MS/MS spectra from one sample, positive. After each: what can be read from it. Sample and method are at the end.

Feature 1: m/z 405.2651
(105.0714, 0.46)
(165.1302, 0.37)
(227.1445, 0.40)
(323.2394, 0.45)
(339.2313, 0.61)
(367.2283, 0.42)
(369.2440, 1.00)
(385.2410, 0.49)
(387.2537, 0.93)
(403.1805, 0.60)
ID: The ion is C24H37O5+. RT = 3.0 min

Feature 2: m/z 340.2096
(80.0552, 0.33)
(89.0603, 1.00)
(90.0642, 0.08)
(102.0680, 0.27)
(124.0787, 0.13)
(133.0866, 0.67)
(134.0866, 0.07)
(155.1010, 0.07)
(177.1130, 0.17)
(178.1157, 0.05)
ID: Ion formula probably C18H30NO5+. A better scan would help confirm this. RT = 2.6 min

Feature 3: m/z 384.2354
(80.0547, 0.15)
(89.0606, 1.00) "C4H9O2+"
(102.0679, 0.27)
(111.0745, 0.08)
(120.0796, 0.10) "C8H10N+"
(124.0812, 0.18)
(133.0862, 0.88) "C6H13O3+"
(146.0921, 0.12)
(155.1019, 0.08)
(177.1107, 0.19) "C8H17O4+"
ID: Ion formula probably C20H34NO6+. A better scan would help confirm this. RT = 2.6 min

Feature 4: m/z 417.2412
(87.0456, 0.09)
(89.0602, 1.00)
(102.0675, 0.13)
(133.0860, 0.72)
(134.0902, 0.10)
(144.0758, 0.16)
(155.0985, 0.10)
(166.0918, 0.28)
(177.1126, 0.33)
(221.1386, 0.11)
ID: Likely magnesium adduct ion: MgC13H37N4O9+. RT = 2.7 min

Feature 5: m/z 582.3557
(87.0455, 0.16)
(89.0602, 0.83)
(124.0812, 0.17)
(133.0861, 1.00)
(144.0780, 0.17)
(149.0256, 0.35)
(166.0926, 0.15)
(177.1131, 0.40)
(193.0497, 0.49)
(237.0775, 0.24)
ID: Low-mass fragments fit 89.0602 C4H9O2+, 87.0455 C4H7O2+. RT = 2.8 min

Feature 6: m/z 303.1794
(107.0849, 0.18) "C8H11+"
(115.0748, 0.34) "C6H11O2+"
(119.0859, 0.56) "C9H11+"
(131.0848, 0.11) "C10H11+"
(159.1177, 0.76) "C12H15+"
(160.1210, 0.17)
(161.1336, 0.35) "C12H17+"
(178.9999, 0.16)
(203.1436, 1.00) "C14H19O+"
(221.1550, 0.34) "C14H21O2+ (loss of CH6O4)"
ID: Ion formula probably C15H27O6+. RT = 2.5 min

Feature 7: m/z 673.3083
(87.0465, 0.10)
(89.0609, 0.37) "C4H9O2+"
(131.0677, 0.07)
(133.0867, 0.39) "C6H13O3+"
(144.0766, 0.06)
(177.1133, 0.20) "C8H17O4+"
(221.1402, 0.13) "C10H21O5+"
(670.3803, 0.23)
(670.8829, 0.15)
(673.3059, 1.00) "C30H50NaO15+ precursor"
ID: C30H50NaO15+; most likely C30H50O15 as [M+Na]+. No structure assigned. RT = 2.8 min

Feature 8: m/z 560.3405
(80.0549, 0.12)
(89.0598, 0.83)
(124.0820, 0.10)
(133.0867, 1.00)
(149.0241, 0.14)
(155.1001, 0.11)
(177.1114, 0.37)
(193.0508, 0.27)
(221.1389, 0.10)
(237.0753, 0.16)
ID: Low-mass fragments fit 89.0598 C4H9O2+. RT = 2.8 min

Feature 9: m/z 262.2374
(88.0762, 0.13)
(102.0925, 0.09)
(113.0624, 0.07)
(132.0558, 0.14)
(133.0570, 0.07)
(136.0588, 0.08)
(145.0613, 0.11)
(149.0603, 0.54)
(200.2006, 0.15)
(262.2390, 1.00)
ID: Ion formula probably C14H32NO3+. A better scan would help confirm this. RT = 2.9 min

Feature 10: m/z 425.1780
(89.0591, 0.08) "C4H9O2+"
(117.0917, 0.32) "C6H13O2+"
(133.0851, 0.06) "C6H13O3+"
(147.1140, 0.07)
(215.1302, 0.10) "C11H19O4+"
(305.1368, 0.07)
(365.1537, 0.40) "C17H26NaO7+ (loss of C2H4O2)"
(366.1496, 0.07)
(423.2346, 0.08)
(425.1790, 1.00) "C19H30NaO9+ precursor"
ID: Ion formula probably C19H30NaO9+. A better scan would help confirm this. RT = 3.0 min

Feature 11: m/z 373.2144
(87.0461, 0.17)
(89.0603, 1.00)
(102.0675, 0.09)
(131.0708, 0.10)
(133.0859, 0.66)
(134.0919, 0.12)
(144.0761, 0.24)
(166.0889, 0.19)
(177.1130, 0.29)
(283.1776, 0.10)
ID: Likely magnesium adduct ion: MgC17H35NO4S+. RT = 2.6 min

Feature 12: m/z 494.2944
(80.0546, 0.23)
(87.0441, 0.27) "C4H7O2+"
(89.0598, 1.00)
(102.0696, 0.14)
(133.0865, 0.83)
(146.0947, 0.14)
(396.3242, 0.45) "C27H42NO+ (loss of H2O4S)"
(397.3315, 0.15)
(414.3370, 0.76) "C27H44NO2+ (loss of SO3)"
(494.2898, 0.39) "C27H44NO5S+ precursor"
ID: Ion formula probably C27H44NO5S+. RT = 2.9 min

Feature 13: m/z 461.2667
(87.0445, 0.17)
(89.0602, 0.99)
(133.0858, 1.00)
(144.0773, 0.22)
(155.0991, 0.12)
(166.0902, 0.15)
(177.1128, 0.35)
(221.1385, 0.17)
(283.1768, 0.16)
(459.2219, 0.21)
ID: Low-mass fragments fit 89.0602 C4H9O2+, 87.0445 C4H7O2+. RT = 2.7 min

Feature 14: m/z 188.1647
(83.0889, 0.06)
(98.9766, 0.09)
(111.0825, 0.06)
(142.1592, 1.00) "C9H20N+ (loss of CH2O2)"
(143.1637, 0.14)
(163.9417, 0.06)
(170.0656, 0.07)
(171.1359, 0.06)
(181.9529, 0.16)
(188.1646, 0.26) "C10H22NO2+ precursor"
ID: C10H22NO2+; most likely C10H21NO2 as [M+H]+. No structure assigned. Class: Carboxylic acids and derivatives. A better scan would help confirm this. RT = 2.9 min

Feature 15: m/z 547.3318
(89.0604, 0.84) "C4H9O2+"
(131.0704, 0.08) "C6H11O3+"
(133.0854, 1.00) "C6H13O3+"
(134.0861, 0.06)
(177.1133, 0.33) "C8H17O4+"
(221.1377, 0.08) "C10H21O5+"
(265.1595, 0.06) "C19H21O+"
(293.1439, 0.07)
(503.3122, 0.06) "C22H47O12+ (loss of C2H4O)"
(547.3279, 0.11) "C24H51O13+ precursor"
ID: [M+H]+ of C24H50O13; best candidate, uncertain: dodecaethylene glycol, OCCOCCOCCOCCOCCOCCOCCOCCOCCOCCOCCOCCO. Class: Organooxygen compounds. RT = 2.5 min.
Structure candidates for C24H50O13 [M+H]+, most likely first: dodecaethylene glycol, OCCOCCOCCOCCOCCOCCOCCOCCOCCOCCOCCOCCO: 0.69; none of these: 0.31

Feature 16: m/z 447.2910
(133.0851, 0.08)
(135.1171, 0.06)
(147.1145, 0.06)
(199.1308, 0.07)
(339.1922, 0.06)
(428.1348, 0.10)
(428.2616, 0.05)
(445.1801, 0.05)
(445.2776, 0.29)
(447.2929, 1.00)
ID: Ion formula probably C21H44NaO8+. This ion alone may not settle the call. RT = 3.0 min

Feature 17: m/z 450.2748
(80.0555, 0.12)
(87.0442, 0.18) "C4H7O2+"
(89.0602, 1.00) "C4H9O2+"
(102.0684, 0.13)
(124.0805, 0.36)
(131.0734, 0.11)
(133.0862, 0.86) "C6H13O3+"
(155.0977, 0.12)
(177.1129, 0.26) "C8H17O4+"
(193.0471, 0.17)
ID: Ion formula probably C21H40NO9+. This ion alone may not settle the call. RT = 2.7 min

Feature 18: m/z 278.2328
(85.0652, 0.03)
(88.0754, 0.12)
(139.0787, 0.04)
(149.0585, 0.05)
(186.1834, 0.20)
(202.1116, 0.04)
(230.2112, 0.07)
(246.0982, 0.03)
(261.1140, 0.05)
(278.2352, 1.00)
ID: The ion is C14H32NO4+. A better scan would help confirm this. RT = 2.9 min

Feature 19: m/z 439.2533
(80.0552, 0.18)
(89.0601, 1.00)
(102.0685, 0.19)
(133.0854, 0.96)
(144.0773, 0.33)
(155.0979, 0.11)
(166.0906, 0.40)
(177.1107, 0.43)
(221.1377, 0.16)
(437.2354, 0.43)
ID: Low-mass fragments fit 89.0601 C4H9O2+. RT = 2.7 min

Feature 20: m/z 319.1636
(134.0600, 0.24) "C8H8NO+"
(148.0750, 0.72) "C9H10NO+"
(166.0858, 1.00) "C9H12NO2+"
(176.0700, 0.10) "C10H10NO2+"
(194.0810, 0.34) "C10H12NO3+"
(195.0818, 0.08)
(259.1447, 0.11) "C15H19N2O2+ (loss of C2H4O2)"
(273.1605, 0.22) "C16H21N2O2+ (loss of CH2O2)"
(291.1707, 0.09) "C16H23N2O3+ (loss of CO)"
(301.1523, 0.20) "C17H21N2O3+ (loss of H2O)"
ID: C17H23N2O4+; most likely C17H22N2O4 as [M+H]+. No structure assigned. A better scan would help confirm this. RT = 2.7 min.
Structure candidates for C17H22N2O4 [M+H]+, most likely first: CCc1c(Cc2[nH]c(C(=O)O)c(C)c2CC)[nH]c(C(=O)O)c1C: 0.17; CCc1c(Cc2[nH]c(C(=O)O)c(CC)c2C)[nH]c(C(=O)O)c1C: 0.04; none of these: 0.79

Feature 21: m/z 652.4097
(87.0443, 0.22) "C4H7O2+"
(89.0604, 0.86) "C4H9O2+"
(131.0717, 0.10) "C6H11O3+"
(133.0867, 0.90) "C6H13O3+"
(177.1120, 0.56) "C8H17O4+"
(221.1378, 0.32) "C10H21O5+"
(309.1859, 0.10) "C21H25O2+"
(635.3846, 1.00) "C28H59O15+ (loss of NH3)"
(636.3891, 0.21)
(652.4099, 0.73)
ID: [M+NH4]+ of C28H58O15, probably HO-PEG14-OH, OCCOCCOCCOCCOCCOCCOCCOCCOCCOCCOCCOCCOCCOCCO. Class: Organooxygen compounds. RT = 2.6 min.
Structure candidates for C28H58O15 [M+NH4]+, most likely first: HO-PEG14-OH, OCCOCCOCCOCCOCCOCCOCCOCCOCCOCCOCCOCCOCCOCCO: 0.84; none of these: 0.16

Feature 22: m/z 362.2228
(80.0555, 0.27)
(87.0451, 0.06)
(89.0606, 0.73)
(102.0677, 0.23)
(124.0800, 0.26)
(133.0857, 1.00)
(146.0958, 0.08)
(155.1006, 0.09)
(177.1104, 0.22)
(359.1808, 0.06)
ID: Low-mass fragments fit 89.0606 C4H9O2+, 87.0451 C4H7O2+. RT = 2.6 min

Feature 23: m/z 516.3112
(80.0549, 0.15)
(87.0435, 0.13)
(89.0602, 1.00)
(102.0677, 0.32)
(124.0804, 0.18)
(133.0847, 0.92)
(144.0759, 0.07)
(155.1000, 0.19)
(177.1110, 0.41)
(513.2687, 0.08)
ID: Low-mass fragments fit 89.0602 C4H9O2+, 87.0435 C4H7O2+. RT = 2.7 min

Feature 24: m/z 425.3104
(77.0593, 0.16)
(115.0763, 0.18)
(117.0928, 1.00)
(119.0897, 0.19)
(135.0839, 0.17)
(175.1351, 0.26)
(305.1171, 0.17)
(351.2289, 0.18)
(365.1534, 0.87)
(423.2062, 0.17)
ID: [M+H]+ of C21H44O8; best candidate, uncertain: PPG (7), CC(O)COC(C)COC(C)COC(C)COC(C)COC(C)COC(C)CO. RT = 2.9 min

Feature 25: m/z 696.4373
(87.0448, 0.21) "C4H7O2+"
(89.0600, 0.80) "C4H9O2+"
(131.0727, 0.16)
(133.0854, 0.71) "C6H13O3+"
(177.1105, 0.56) "C8H17O4+"
(221.1370, 0.32) "C10H21O5+"
(309.1892, 0.14) "C14H29O7+"
(679.4084, 1.00) "C30H63O16+ (loss of NH3)"
(680.4199, 0.24)
(696.4394, 0.89) "C30H66NO16+ precursor"
ID: [M+NH4]+ of C30H62O16, probably HO-PEG15-OH, OCCOCCOCCOCCOCCOCCOCCOCCOCCOCCOCCOCCOCCOCCOCCO. Class: Organooxygen compounds. RT = 2.6 min.
Structure candidates for C30H62O16 [M+NH4]+, most likely first: HO-PEG15-OH, OCCOCCOCCOCCOCCOCCOCCOCCOCCOCCOCCOCCOCCOCCOCCO: 0.74; none of these: 0.26

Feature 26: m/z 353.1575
(133.1021, 0.07) "C10H13+"
(151.1124, 0.15) "C10H15O+"
(211.1320, 0.06)
(233.1106, 0.09)
(235.1335, 0.33)
(293.1321, 0.31)
(294.1411, 0.07)
(351.1795, 0.07)
(351.2214, 0.08)
(353.1573, 1.00) "C16H26NaO7+ precursor"
ID: Ion formula probably C16H26NaO7+. A better scan would help confirm this. RT = 3.0 min

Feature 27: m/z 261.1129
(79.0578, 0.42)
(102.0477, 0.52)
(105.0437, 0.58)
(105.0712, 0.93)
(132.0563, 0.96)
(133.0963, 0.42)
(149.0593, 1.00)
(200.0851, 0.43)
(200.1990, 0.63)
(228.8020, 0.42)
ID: Ion formula probably C15H17O4+. RT = 2.9 min

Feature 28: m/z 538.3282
(80.0554, 0.16)
(87.0447, 0.14) "C4H7O2+"
(89.0602, 1.00) "C4H9O2+"
(102.0683, 0.10)
(124.0805, 0.25)
(133.0863, 1.00) "C6H13O3+"
(149.0232, 0.11) "C8H5O3+"
(155.0994, 0.18)
(177.1130, 0.46) "C8H17O4+"
(193.0503, 0.38) "C10H9O4+"
ID: Ion formula probably C25H48NO11+. This ion alone may not settle the call. RT = 2.8 min

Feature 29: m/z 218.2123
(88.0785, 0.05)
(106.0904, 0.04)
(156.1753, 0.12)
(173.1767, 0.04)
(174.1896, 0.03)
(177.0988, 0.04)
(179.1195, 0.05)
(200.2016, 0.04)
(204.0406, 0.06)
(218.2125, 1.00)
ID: Ion formula probably C12H28NO2+. RT = 2.8 min

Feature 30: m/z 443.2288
(89.0598, 0.05)
(114.1031, 0.08) "C5H12N3+"
(131.1298, 0.04) "C5H15N4+"
(133.0869, 0.06)
(225.0912, 0.22) "C15H13O2+"
(226.0948, 0.05)
(267.1002, 0.04)
(426.2036, 0.04) "C23H28N3O5+ (loss of NH3)"
(441.2132, 0.29)
(443.2284, 1.00) "C23H31N4O5+ precursor"
ID: C23H31N4O5+; most likely C23H30N4O5 as [M+H]+. No structure assigned. RT = 2.8 min

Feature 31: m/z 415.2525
(89.0600, 0.96) "C4H9O2+"
(107.0726, 0.09)
(117.0892, 0.13) "C6H13O2+"
(133.0861, 1.00) "C6H13O3+"
(177.1103, 0.32) "C8H17O4+"
(202.1061, 0.08)
(216.1259, 0.15)
(283.1775, 0.08) "C12H27O7+"
(371.2355, 0.14)
(415.2505, 0.13) "C18H39O10+ precursor"
ID: [M+H]+ of C18H38O10; a weak lead is Nonaethylene glycol, OCCOCCOCCOCCOCCOCCOCCOCCOCCO or something close to it. Class: Organooxygen compounds. RT = 2.3 min.
Structure candidates for C18H38O10 [M+H]+, most likely first: Nonaethylene glycol, OCCOCCOCCOCCOCCOCCOCCOCCOCCO: 0.47; none of these: 0.53

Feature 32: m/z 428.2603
(87.0445, 0.24) "C4H7O2+"
(89.0598, 1.00) "C4H9O2+"
(102.0701, 0.27)
(124.0798, 0.14)
(131.0671, 0.10)
(133.0848, 0.89) "C6H13O3+"
(149.0227, 0.19) "C8H5O3+"
(155.1017, 0.13)
(177.1135, 0.30) "C8H17O4+"
(426.1671, 0.09)
ID: Ion formula probably C22H38NO7+. A better scan would help confirm this. RT = 2.7 min

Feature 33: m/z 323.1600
(83.0858, 0.06) "C6H11+"
(96.0824, 0.07) "C6H10N+"
(124.0760, 0.34) "C7H10NO+"
(136.0760, 0.85) "C8H10NO+"
(163.0831, 0.08)
(164.0714, 1.00) "C9H10NO2+"
(165.0746, 0.18)
(181.0999, 0.17) "C14H13+"
(182.0818, 0.75) "C9H12NO3+"
(183.0829, 0.13)
ID: Ion formula probably C16H23N2O5+. RT = 2.5 min

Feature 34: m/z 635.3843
(87.0436, 0.14) "C4H7O2+"
(89.0605, 0.89) "C4H9O2+"
(90.0630, 0.06)
(131.0718, 0.06) "C6H11O3+"
(133.0858, 1.00) "C6H13O3+"
(175.0961, 0.08) "C8H15O4+"
(177.1124, 0.38) "C8H17O4+"
(221.1413, 0.12)
(223.1485, 0.04) "C17H19+"
(635.3790, 0.16) "C28H59O15+ precursor"
ID: [M+H]+ of C28H58O15, probably HO-PEG14-OH, OCCOCCOCCOCCOCCOCCOCCOCCOCCOCCOCCOCCOCCOCCO. Class: Organooxygen compounds. RT = 2.6 min.
Structure candidates for C28H58O15 [M+H]+, most likely first: HO-PEG14-OH, OCCOCCOCCOCCOCCOCCOCCOCCOCCOCCOCCOCCOCCOCCO: 0.80; none of these: 0.20

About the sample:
Source: Homo sapiens
Acquired on: maXis
Preparation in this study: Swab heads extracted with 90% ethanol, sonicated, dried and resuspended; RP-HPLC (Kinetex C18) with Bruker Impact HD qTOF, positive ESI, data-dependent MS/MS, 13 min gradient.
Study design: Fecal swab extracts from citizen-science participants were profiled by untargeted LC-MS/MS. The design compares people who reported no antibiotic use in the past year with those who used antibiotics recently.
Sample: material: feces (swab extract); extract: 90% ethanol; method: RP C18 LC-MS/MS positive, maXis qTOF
Dataset: AMG 500 antibiotics 09222016
MassIVE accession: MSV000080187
